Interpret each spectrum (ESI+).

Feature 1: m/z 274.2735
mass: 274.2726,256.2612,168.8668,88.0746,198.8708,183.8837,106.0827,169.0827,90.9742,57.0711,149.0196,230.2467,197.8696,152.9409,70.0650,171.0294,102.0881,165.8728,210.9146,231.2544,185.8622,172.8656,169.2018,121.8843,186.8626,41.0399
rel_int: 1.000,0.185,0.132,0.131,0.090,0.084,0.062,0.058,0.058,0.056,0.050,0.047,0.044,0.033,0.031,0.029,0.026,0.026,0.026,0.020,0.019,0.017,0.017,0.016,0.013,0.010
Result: Ion formula C16H36NO2+; adduct and structure open.

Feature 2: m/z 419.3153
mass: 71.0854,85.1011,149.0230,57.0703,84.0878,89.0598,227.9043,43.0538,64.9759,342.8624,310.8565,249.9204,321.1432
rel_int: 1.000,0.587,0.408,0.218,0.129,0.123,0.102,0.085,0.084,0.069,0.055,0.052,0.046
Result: Tentatively Diisononyl phthalate, CC(C)CCCCCCOC(=O)c1ccccc1C(=O)OCCCCCCC(C)C or a related isomer (C26H42O4, [M+H]+). Confidence 0.66.
Peak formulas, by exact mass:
- 43.0538: C3H7+
- 57.0703: C4H9+
- 71.0854: C5H11+
- 85.1011: C6H13+
- 149.0230: C8H5O3+
Structure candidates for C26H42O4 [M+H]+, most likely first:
- Diisononyl phthalate, CC(C)CCCCCCOC(=O)c1ccccc1C(=O)OCCCCCCC(C)C 66%
- Bis(3,5,5-trimethylhexyl) phthalate, CC(CCOC(=O)c1ccccc1C(=O)OCCC(C)CC(C)(C)C)CC(C)(C)C 8%
- none of these 26%

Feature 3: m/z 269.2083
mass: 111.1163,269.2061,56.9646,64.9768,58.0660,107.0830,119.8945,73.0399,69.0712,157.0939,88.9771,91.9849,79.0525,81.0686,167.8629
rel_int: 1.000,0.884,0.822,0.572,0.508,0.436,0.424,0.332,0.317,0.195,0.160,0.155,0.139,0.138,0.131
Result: No formula scored well. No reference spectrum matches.

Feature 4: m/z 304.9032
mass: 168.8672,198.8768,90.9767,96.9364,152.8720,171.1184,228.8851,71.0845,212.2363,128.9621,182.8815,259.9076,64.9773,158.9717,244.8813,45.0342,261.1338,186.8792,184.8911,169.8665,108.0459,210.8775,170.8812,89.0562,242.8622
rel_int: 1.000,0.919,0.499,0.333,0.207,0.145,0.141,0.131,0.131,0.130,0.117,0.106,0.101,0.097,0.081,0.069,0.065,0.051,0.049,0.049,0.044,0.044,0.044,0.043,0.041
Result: Likely inorganic or metal-containing ion. Confidence 0.80.

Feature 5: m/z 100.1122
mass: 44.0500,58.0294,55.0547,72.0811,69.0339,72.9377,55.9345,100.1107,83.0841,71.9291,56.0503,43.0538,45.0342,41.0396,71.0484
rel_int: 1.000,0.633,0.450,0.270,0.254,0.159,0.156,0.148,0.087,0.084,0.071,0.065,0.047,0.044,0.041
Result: Ion formula probably C6H14N+. This spectrum alone may not be enough to confirm it. Confidence 0.84.
Peak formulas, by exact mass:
- 43.0538: C3H7+ (loss of C3H7N)
- 44.0500: C2H6N+ (loss of C4H8)
- 55.0547: C4H7+ (loss of C2H7N)
- 56.0503: C3H6N+ (loss of C3H8)
- 72.0811: C4H10N+ (loss of C2H4)
- 100.1107: C6H14N+ precursor
Structure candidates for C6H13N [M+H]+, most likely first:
- CC1CCCCN1 9%
- Cyclohexylamine, NC1CCCCC1 5%
- none of these 86%

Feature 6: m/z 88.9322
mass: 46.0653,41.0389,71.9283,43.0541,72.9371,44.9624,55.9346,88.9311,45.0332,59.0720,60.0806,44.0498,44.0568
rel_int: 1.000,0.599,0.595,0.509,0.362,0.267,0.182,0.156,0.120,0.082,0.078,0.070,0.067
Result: Probably not a sample metabolite as such: iron adduct ion, FeHO2+. Confidence 0.97.

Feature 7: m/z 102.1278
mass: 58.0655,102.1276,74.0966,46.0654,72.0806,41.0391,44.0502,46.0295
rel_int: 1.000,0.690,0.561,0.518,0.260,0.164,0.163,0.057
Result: Likely Triethylamine, CCN(CC)CC (C6H15N, [M+H]+). Confidence 0.80.
Peak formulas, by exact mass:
- 41.0391: C3H5+ (loss of C3H11N)
- 44.0502: C2H6N+ (loss of C4H10)
- 46.0654: C2H8N+ (loss of C4H8)
- 58.0655: C3H8N+ (loss of C3H8)
- 72.0806: C4H10N+ (loss of C2H6)
- 74.0966: C4H12N+ (loss of C2H4)
- 102.1276: C6H16N+ precursor
Structure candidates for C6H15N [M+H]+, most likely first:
- Triethylamine, CCN(CC)CC 80%
- none of these 20%

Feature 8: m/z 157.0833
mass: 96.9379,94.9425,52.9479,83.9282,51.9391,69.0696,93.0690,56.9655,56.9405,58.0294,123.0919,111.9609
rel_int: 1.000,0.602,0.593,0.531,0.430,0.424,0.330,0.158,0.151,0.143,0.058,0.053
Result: Likely inorganic or metal-containing ion. Confidence 0.80.

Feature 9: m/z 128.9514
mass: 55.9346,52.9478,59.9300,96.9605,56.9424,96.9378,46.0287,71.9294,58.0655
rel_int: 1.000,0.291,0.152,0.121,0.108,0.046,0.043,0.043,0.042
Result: Likely inorganic or metal-containing ion. Confidence 0.80.

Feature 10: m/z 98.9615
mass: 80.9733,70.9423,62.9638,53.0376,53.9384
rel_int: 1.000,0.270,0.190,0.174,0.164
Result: Likely inorganic or metal-containing ion. Confidence 0.80.

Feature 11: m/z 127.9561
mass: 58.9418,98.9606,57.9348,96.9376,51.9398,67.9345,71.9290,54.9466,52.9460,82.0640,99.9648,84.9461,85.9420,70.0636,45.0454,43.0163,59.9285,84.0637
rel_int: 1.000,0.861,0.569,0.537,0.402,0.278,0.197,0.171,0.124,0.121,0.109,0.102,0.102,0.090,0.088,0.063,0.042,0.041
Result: Likely inorganic or metal-containing ion. Confidence 0.80.

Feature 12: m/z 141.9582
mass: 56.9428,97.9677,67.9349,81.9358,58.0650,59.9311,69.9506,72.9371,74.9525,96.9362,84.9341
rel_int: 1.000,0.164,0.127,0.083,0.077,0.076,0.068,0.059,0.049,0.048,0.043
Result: Likely inorganic or metal-containing ion. Confidence 0.80.

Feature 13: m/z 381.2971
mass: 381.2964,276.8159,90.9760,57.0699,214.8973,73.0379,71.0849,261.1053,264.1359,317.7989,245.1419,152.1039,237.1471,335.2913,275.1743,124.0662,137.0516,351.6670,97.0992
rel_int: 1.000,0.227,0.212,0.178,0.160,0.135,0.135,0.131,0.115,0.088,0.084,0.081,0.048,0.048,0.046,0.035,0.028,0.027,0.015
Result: Mass differences fit CH2O2 to 335.2913. Fragments with one fitting formula: 71.0849 C5H11+, 57.0699 C4H9+. No formula scored well. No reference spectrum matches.

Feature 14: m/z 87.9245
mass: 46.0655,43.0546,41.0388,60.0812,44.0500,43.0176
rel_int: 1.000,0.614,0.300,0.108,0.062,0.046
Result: No formula scored well. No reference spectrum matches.

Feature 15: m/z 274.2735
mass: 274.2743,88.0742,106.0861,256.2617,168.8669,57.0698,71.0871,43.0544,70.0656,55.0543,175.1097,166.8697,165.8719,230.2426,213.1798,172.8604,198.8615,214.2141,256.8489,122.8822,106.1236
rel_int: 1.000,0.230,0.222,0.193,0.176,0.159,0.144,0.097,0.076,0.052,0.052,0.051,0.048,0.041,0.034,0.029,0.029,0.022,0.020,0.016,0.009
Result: Ion formula C16H36NO2+; adduct and structure open.

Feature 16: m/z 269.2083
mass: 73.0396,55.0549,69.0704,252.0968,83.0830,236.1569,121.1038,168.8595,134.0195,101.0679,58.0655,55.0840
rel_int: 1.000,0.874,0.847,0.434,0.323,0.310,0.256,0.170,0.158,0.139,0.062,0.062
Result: Fragments with one fitting formula: 69.0704 C5H9+, 58.0655 C3H8N+. No formula scored well. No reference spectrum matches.

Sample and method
Organism: Homo sapiens
Instrument: 6545 Q-TOF LC/MS
Dataset: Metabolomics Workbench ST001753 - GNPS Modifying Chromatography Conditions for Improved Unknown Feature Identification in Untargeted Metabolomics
